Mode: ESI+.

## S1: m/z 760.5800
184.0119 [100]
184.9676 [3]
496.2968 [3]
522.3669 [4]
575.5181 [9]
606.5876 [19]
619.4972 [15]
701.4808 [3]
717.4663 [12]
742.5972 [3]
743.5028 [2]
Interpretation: Tentative composition C42H83NO8P+. This scan alone may not settle the call. Estimated probability 0.62. tR 36.2 min.

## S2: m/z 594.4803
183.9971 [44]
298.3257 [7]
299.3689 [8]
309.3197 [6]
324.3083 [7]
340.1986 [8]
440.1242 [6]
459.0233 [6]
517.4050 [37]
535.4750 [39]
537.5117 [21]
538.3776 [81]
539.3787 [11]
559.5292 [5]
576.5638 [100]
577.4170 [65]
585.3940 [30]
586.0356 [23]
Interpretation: The ion is C32H69NO6P+. This scan alone may not settle the call. tR 36.4 min.

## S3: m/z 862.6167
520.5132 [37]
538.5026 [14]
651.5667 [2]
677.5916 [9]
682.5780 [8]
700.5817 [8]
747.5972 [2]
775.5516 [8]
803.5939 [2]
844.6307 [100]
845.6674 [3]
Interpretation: Tentative composition C46H88NO13+. This scan alone may not settle the call. Some main peaks are unassigned, so the spectrum may be mixed. tR 36.2 min.

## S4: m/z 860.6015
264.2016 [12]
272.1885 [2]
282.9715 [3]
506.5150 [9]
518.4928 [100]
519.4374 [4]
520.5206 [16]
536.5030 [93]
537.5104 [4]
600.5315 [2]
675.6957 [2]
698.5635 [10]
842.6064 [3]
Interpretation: The ion is C46H86NO13+. This scan alone may not settle the call. tR 35.5 min.

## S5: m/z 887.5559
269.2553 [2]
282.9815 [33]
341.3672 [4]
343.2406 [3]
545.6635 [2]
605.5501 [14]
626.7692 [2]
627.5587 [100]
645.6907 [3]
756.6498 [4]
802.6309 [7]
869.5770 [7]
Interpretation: C45H85NaO13P+; most likely C45H85O13P as [M+Na]+. No structure assigned. Class: Glycerophospholipids. This scan alone may not settle the call. Estimated probability 0.93. tR 35.6 min.

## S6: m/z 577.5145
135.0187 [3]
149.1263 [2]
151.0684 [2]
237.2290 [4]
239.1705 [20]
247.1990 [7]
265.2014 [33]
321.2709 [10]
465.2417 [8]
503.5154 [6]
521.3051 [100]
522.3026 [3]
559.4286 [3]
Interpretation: The ion is C37H69O4+. This scan alone may not settle the call. Some main peaks are unassigned, so the spectrum may be mixed. tR 35.4 min.

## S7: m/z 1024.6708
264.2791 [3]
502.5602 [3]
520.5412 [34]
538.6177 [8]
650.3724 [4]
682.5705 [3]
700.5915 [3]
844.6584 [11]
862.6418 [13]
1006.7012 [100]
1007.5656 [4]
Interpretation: Tentative composition C52H98NO18+. This scan alone may not settle the call. Some main peaks are unassigned, so the spectrum may be mixed. tR 35.0 min.

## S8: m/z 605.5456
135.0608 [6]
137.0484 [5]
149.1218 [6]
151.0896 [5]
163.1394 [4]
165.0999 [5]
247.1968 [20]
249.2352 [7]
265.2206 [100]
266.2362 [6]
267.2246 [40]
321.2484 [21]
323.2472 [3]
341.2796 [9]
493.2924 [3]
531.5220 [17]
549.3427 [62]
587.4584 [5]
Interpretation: The ion is C39H73O4+. This scan alone may not settle the call. tR 36.6 min.

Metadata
Species: Homo sapiens
Instrument: LTQ Orbitrap Velos
Preparation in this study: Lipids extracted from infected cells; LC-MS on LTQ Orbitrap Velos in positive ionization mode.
Dose: MOI 5
Material: cells
Strain: 2B4
Method: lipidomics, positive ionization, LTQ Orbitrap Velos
Time: 48 h post-infection
Treatment: icSARS-CoV delta ORF6 mutant infection
Project: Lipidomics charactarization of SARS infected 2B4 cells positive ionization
